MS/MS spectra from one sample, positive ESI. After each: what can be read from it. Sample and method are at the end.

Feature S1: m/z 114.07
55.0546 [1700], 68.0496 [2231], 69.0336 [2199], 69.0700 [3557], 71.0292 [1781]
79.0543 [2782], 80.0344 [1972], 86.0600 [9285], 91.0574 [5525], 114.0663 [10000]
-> Not annotated. Retention 16.9 min.

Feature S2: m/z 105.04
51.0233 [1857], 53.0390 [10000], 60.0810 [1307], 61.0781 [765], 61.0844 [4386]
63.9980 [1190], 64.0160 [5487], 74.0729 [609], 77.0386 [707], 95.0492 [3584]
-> No annotation. Retention 17.0 min.

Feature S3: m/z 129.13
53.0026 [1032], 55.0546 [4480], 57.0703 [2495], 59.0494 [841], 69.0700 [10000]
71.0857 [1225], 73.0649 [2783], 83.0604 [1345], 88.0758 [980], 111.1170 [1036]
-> Unknown. Retention 17.3 min.

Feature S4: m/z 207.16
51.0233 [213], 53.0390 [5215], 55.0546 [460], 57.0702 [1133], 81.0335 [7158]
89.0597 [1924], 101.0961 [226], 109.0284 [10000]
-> Low-mass fragments fit 89.0597 C4H9O2+, 57.0702 C4H9+. Possible markers: 89.0597 (polyethylene glycol unit). Retention 17.2 min.

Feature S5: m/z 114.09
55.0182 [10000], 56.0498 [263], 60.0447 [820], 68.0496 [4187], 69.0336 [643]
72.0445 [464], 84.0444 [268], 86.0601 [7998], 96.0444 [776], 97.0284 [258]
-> Low-mass fragments fit 86.0601 C4H8NO+, 69.0336 C4H5O+, 68.0496 C4H6N+, 60.0447 C2H6NO+, 55.0182 C3H3O+. Retention 17.4 min.

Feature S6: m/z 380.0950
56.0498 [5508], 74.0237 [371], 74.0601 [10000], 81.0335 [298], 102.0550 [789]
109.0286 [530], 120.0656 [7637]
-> Low-mass fragments fit 120.0656 C4H10NO3+, 109.0286 C6H5O2+, 102.0550 C4H8NO2+, 74.0601 C3H8NO+, 56.0498 C3H6N+. Retention 17.0 min.

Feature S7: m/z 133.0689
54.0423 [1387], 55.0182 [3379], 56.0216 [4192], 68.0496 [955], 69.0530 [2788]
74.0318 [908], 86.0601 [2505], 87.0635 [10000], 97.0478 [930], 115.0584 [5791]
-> Unknown. Retention 17.4 min.

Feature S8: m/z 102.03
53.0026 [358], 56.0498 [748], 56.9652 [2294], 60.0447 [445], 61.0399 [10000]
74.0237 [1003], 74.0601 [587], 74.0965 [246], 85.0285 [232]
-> Low-mass fragments fit 74.0237 C2H4NO2+. Retention 17.4 min.

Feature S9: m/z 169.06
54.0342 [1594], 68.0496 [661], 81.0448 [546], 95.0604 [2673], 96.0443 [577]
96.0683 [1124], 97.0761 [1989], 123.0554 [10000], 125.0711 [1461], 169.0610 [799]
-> Low-mass fragments fit 125.0711 C6H9N2O+, 123.0554 C6H7N2O+, 97.0761 C5H9N2+, 96.0443 C5H6NO+, 95.0604 C5H7N2+, 81.0448 C4H5N2+, 68.0496 C4H6N+, 54.0342 C3H4N+. Retention 17.4 min.

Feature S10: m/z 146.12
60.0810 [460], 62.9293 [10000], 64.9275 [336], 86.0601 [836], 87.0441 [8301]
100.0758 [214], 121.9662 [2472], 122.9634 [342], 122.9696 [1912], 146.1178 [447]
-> Not annotated. Retention 16.9 min.

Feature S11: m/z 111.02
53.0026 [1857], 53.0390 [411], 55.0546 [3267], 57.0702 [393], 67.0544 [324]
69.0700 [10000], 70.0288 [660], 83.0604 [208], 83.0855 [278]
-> Not annotated. Retention 17.4 min.

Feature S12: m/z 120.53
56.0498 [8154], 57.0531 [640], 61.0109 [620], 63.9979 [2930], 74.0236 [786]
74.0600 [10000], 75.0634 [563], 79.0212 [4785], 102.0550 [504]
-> No confident match or formula. Retention 17.2 min.

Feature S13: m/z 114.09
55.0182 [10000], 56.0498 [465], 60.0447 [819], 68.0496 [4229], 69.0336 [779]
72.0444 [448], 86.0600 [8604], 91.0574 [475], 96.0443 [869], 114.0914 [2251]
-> Low-mass fragments fit 86.0600 C4H8NO+, 69.0336 C4H5O+, 68.0496 C4H6N+, 60.0447 C2H6NO+, 55.0182 C3H3O+. Retention 17.2 min.

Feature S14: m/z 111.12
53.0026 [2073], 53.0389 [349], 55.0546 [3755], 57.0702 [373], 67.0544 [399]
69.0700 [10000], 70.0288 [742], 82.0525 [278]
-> No confident match or formula. Retention 17.1 min.

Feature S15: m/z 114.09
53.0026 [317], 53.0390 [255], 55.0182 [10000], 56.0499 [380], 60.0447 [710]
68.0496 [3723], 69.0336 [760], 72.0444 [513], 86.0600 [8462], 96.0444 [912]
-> Low-mass fragments fit 86.0600 C4H8NO+, 72.0444 C3H6NO+, 69.0336 C4H5O+, 68.0496 C4H6N+, 60.0447 C2H6NO+, 55.0182 C3H3O+. Retention 17.5 min.

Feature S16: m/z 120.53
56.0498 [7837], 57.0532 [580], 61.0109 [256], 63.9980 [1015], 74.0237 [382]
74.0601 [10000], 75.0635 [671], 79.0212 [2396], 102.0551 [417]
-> Not annotated. Retention 17.0 min.

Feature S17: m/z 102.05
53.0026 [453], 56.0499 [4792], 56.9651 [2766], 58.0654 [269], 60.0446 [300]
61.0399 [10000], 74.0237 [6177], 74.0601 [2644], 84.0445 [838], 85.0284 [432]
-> Not annotated. Retention 17.2 min.

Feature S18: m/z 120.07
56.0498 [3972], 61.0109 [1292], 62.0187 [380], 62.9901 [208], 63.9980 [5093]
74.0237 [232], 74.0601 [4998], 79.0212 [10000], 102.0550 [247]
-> No annotation. Retention 17.4 min.

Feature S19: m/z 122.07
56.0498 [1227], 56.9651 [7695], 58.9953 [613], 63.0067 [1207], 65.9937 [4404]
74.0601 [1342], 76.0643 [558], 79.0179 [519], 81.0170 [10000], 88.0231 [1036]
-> Low-mass fragments fit 74.0601 C3H8NO+, 56.0498 C3H6N+. Retention 17.3 min.

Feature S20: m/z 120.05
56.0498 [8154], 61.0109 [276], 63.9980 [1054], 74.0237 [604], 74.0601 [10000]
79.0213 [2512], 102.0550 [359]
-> Low-mass fragments fit 56.0498 C3H6N+. Retention 17.1 min.

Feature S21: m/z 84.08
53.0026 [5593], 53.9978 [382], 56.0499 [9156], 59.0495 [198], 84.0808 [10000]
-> Low-mass fragments fit 56.0499 C3H6N+. Retention 17.3 min.

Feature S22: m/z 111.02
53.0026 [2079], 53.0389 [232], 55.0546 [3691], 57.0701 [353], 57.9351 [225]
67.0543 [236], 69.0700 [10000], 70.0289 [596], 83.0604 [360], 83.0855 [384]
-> No annotation. Retention 17.0 min.

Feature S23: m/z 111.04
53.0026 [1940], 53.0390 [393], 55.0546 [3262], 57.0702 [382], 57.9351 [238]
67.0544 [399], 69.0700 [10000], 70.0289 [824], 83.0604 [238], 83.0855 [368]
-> No confident match or formula. Retention 17.1 min.

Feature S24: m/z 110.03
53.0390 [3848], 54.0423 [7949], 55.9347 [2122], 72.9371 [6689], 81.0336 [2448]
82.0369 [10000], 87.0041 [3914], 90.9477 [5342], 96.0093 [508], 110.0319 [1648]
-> Not annotated. Retention 17.4 min.

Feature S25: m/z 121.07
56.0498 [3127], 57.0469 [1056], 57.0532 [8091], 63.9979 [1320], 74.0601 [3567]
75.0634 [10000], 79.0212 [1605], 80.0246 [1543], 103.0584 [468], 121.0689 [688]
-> No annotation. Retention 17.1 min.

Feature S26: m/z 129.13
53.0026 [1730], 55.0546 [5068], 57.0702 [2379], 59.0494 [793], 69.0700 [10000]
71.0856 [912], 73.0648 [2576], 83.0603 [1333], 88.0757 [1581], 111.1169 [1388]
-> Not annotated. Retention 17.1 min.

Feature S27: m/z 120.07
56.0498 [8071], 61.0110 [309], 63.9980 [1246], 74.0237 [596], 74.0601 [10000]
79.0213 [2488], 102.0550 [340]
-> Unassigned. Retention 17.2 min.

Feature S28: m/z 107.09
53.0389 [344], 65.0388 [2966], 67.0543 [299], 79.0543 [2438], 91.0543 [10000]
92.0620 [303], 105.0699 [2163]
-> Unknown. Retention 17.1 min.

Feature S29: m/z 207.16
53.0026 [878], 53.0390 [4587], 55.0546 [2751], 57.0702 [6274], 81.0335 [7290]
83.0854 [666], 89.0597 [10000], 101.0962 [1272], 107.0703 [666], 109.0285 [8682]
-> Low-mass fragments fit 107.0703 C4H11O3+, 101.0962 C6H13O+, 89.0597 C4H9O2+, 57.0702 C4H9+. Possible markers: 89.0597 (polyethylene glycol unit). Retention 17.0 min.

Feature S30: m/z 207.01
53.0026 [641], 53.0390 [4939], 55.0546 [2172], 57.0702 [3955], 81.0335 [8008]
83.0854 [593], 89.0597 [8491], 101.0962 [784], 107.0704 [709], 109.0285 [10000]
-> Low-mass fragments fit 109.0285 C6H5O2+, 81.0335 C5H5O+, 53.0390 C4H5+. Retention 17.0 min.

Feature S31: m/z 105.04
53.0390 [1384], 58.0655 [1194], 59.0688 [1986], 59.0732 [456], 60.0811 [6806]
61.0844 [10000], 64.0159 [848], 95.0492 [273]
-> No confident match or formula. Retention 17.4 min.

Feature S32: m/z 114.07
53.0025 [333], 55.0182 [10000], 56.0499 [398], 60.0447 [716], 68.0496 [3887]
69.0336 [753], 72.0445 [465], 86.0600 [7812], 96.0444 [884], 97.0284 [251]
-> No annotation. Retention 17.4 min.

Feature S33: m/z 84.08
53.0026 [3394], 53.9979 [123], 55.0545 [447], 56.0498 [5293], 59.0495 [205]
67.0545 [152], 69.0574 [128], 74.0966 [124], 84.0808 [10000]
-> Low-mass fragments fit 56.0498 C3H6N+, 55.0545 C4H7+. Retention 16.9 min.

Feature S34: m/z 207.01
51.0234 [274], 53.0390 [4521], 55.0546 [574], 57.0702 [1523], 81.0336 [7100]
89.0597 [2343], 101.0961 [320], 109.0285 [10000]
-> Low-mass fragments fit 109.0285 C6H5O2+, 81.0336 C5H5O+, 53.0390 C4H5+. Retention 17.4 min.

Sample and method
Acquired on: Q Exactive
Study design: Reference metabolite standards were measured by pHILIC and HILIC LC-MS and MS/MS for metabolite identification. Standards were split into three mixtures to limit solubility, co-elution and isomer problems.
Run type: standard
Material: metabolite standard mixture 3 (sugars, organic acids, phosphates, nucleotides)
Method: MS/MS fragmentation, positive mode
Dataset: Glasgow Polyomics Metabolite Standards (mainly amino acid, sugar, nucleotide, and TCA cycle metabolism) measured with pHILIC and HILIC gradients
